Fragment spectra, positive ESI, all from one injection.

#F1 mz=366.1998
strong (>30%): 202.106 [C9H16NO4+]
medium (5-30%): 70.064 [C4H8N+] 86.095 [C5H12N+] 95.047 103.053 [C8H7+] 116.065 120.080 [C8H10N+] 124.074 [C7H10NO+] 129.100 [C6H13N2O+] 130.084 [C6H12NO2+] 136.072 142.086 [C7H12NO2+] 158.090 [C6H12N3O2+] 173.128 [C8H17N2O2+] 176.116 [C10H14N3+] 177.051 184.096 [C9H14NO3+] 187.102 203.110 205.098 [C16H13+] 221.127 [C12H17N2O2+] 252.099 [C16H14NO2+] 282.112
weak (<5%): 198.093
Annotation: C18H28N3O5+; most likely C18H27N3O5 as [M+H]+. No structure assigned. A better scan would help confirm this. Estimated probability 0.89. It comes off at 2.6 min.

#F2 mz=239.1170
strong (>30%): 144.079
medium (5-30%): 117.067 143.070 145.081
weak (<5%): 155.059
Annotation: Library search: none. Formula candidates: C15H15N2O+ (51% of fragment height). It comes off at 2.7 min.

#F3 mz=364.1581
strong (>30%): 136.074 [C8H10NO+] 202.106 [C9H16NO4+]
medium (5-30%): 84.079 [C5H10N+] 86.095 [C5H12N+] 98.022 [C4H4NO2+] 100.038 [C4H6NO2+] 110.069 120.081 [C8H10N+] 124.072 142.086 [C7H12NO2+] 184.094 [C9H14NO3+] 185.164 219.146 220.151 221.128 362.207
weak (<5%): 95.047 121.087 123.040 130.060 139.035 148.066 159.114 163.038 166.083 173.128 197.102 [C7H17O6+] 203.109 246.084 250.113 255.119 266.074 274.142 300.163
Annotation: The ion is C15H26NO9+. A better scan would help confirm this. Estimated probability 0.96. It comes off at 2.7 min.
Structure candidates for C15H27NO10 [M+H-H2O]+, most likely first: CC(C)(COC1OC(CO)C(O)C(O)C1O)C(O)C(=O)NCCC(=O)O, p=0.10; not listed, p=0.90

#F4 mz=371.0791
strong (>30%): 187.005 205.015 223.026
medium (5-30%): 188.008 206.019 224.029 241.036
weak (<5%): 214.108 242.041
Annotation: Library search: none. Formula candidates: C17H15N4O4S+ (88% of fragment height). It comes off at 2.7 min.

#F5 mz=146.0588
strong (>30%): 128.048 [C9H6N+]
medium (5-30%): 62.982 124.012 129.043 146.058 [C9H8NO+ (precursor)]
Annotation: Best ion formula, uncertain: C9H8NO+. Estimated probability 0.78. It comes off at 2.9 min.

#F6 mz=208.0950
strong (>30%): 120.079 [C8H10N+ phenylalanine immonium]
medium (5-30%): 103.052 [C8H7+] 121.082
weak (<5%): 91.053 162.094
Annotation: Likely N-acetylphenylalanine, CC(=O)NC(Cc1ccccc1)C(=O)O (C11H13NO3, [M+H]+). Likely class: Carboxylic acids and derivatives. Estimated probability 0.90. It comes off at 2.9 min.
Structure candidates for C11H13NO3 [M+H]+, most likely first: N-acetylphenylalanine, CC(=O)NC(Cc1ccccc1)C(=O)O, p=0.90; not listed, p=0.10

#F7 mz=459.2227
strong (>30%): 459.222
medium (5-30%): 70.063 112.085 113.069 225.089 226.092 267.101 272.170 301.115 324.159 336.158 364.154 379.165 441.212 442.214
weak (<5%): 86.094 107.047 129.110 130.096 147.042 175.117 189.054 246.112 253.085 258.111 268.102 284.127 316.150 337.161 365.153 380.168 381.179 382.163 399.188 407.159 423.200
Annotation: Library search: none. Formula candidates: C23H31N4O6+ (96% of fragment height). Mass differences fit H2O to 441.212. Small ions: 70.063 C4H8N+. Possible markers: 70.063 (proline immonium). It comes off at 2.9 min.

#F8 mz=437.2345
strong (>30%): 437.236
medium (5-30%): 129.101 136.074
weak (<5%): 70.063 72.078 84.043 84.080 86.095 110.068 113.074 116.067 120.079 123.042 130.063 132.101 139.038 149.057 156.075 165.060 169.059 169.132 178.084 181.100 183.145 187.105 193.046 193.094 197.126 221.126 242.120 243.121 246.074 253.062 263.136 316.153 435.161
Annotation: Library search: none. No formula scored well. Small ions: 86.095 C5H12N+, 84.080 C5H10N+, 70.063 C4H8N+. Possible markers: 86.095 (leucine or isoleucine immonium), 84.080 (lysine or pipecolate immonium). It comes off at 3.0 min.

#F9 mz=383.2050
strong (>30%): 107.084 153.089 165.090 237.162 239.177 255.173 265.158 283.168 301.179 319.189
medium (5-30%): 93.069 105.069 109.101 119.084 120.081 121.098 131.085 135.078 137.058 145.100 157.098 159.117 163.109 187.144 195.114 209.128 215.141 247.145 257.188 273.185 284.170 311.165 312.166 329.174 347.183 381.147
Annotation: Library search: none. Formula candidates: C21H27N4O3+ (92% of fragment height). Mass differences fit 2 H2O to 347.183, 3 H2O to 329.174, CH2O2 + H2O to 319.189. Small ions: 145.100 C11H13+, 131.085 C10H11+, 119.084 C9H11+, 109.101 C8H13+, 105.069 C8H9+. It comes off at 3.0 min.

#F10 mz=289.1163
strong (>30%): 229.095 [C13H13N2O2+] 230.102
medium (5-30%): 213.103 231.104 243.108 [C14H15N2O2+] 289.117 [C15H17N2O4+ (precursor)]
weak (<5%): 91.052 135.090 215.081 245.126
Annotation: C15H17N2O4+; most likely C15H16N2O4 as [M+H]+. No structure assigned. Estimated probability 0.78. It comes off at 3.0 min.

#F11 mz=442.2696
strong (>30%): 206.116 [C12H16NO2+]
medium (5-30%): 72.080 [C4H10N+] 86.095 [C5H12N+] 107.047 [C7H7O+] 116.068 [C5H10NO2+] 120.078 [C8H10N+] 129.065 [C5H9N2O2+] 129.101 [C6H13N2O+] 136.074 [C8H10NO+] 141.100 [C7H13N2O+] 149.058 [C9H9O2+] 186.120 [C8H16N3O2+] 187.106 [C8H15N2O3+] 205.131 [C12H17N2O+] 207.119 220.131 [C13H18NO2+] 226.121 [C15H16NO+] 276.205 [C16H26N3O+] 277.187 [C16H25N2O2+] 294.217 425.243 440.182 442.269 [C25H36N3O4+ (precursor)]
weak (<5%): 70.065 [C4H8N+] 91.052 [C7H7+] 130.064 [C9H8N+] 130.082 146.058 [C9H8NO+] 166.088 181.095 198.090 [C13H12NO+] 209.134 262.107 [C14H16NO4+] 269.124 [C16H17N2O2+] 283.104 [C16H15N2O3+] 423.197
Annotation: C25H36N3O4+; most likely C25H35N3O4 as [M+H]+. No structure assigned. Likely class: Phenols. Estimated probability 0.81. It comes off at 3.1 min.
Structure candidates for C25H35N3O4 [M+H]+, most likely first: NCCCCN(CCCNC(=O)CCc1ccc(O)cc1)C(=O)CCc1ccc(O)cc1 (in silico), p=0.13; O=C(CCc1ccc(O)cc1)NCCCCNCCCNC(=O)CCc1ccc(O)cc1 (in silico), p=0.05; not listed, p=0.82

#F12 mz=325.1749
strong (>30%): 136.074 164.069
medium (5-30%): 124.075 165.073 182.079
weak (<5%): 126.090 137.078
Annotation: Best ion formula, uncertain: C19H26NaO3+. Another ion of the same compound would help confirm this. Much of the strong signal is not assigned to this ion. It comes off at 3.1 min.

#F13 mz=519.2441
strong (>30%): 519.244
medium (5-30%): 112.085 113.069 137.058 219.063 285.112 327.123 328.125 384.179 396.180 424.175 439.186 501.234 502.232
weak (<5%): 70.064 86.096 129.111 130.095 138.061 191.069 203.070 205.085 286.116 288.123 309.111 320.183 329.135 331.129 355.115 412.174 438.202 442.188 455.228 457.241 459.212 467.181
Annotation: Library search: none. No formula scored well. Mass differences fit H2O to 501.234. Small ions: 130.095 C5H12N3O+, 86.096 C5H12N+, 70.064 C4H8N+. Possible markers: 70.064 (proline immonium). It comes off at 3.1 min.

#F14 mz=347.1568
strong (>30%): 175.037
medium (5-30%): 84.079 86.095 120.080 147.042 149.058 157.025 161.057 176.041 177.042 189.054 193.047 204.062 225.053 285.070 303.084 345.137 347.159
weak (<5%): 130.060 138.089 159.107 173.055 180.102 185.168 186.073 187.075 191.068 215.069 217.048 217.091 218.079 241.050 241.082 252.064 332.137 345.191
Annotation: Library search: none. No formula scored well. Small ions: 120.080 C8H10N+, 86.095 C5H12N+, 84.079 C5H10N+. It comes off at 3.2 min.

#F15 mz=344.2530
strong (>30%): 86.095 [C5H12N+] 147.042 [C9H7O2+] 175.038 [C10H7O3+]
medium (5-30%): 72.079 [C4H10N+] 110.069 136.074 [C8H10NO+] 149.057 160.049 161.055 [C5H9N2O4+] 163.037 [C9H7O3+] 165.050 175.074 [C11H11O2+] 176.041 185.164 [C10H21N2O+] 189.056 191.069 193.047 197.063 201.052 215.068 217.051 303.088 342.160
weak (<5%): 116.071 [C5H10NO2+] 120.082 129.032 [C9H5O+] 164.071 173.061 186.165 214.084 231.168 [C11H23N2O3+] 235.059 241.059 283.102 285.079 342.125
Annotation: Tentatively Leu-Ile-Val, CCC(C)C(NC(=O)C(N)CC(C)C)C(=O)NC(C(=O)O)C(C)C or a related isomer (C17H33N3O4, [M+H]+). A better scan would help confirm this. Estimated probability 0.51. It comes off at 3.2 min.

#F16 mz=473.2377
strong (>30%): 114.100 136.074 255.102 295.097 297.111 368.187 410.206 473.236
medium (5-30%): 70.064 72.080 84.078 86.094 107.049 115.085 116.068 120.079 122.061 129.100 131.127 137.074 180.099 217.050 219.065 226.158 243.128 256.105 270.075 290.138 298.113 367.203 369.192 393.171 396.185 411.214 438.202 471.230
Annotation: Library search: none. No formula scored well. Small ions: 131.127 C5H15N4+, 116.068 C5H10NO2+, 115.085 C5H11N2O+, 84.078 C5H10N+, 72.080 C4H10N+, 70.064 C4H8N+. Possible markers: 84.078 (lysine or pipecolate immonium), 70.064 (proline immonium). It comes off at 3.2 min.

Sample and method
Sample origin: Homo sapiens
Instrument: maXis
Preparation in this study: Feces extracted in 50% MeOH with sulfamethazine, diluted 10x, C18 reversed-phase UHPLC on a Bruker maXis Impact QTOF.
Material: feces
Treatment: no buffer
Extract: 50% methanol
Clinical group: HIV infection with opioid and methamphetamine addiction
Method: C18 RP-UHPLC, Bruker maXis Impact
Title: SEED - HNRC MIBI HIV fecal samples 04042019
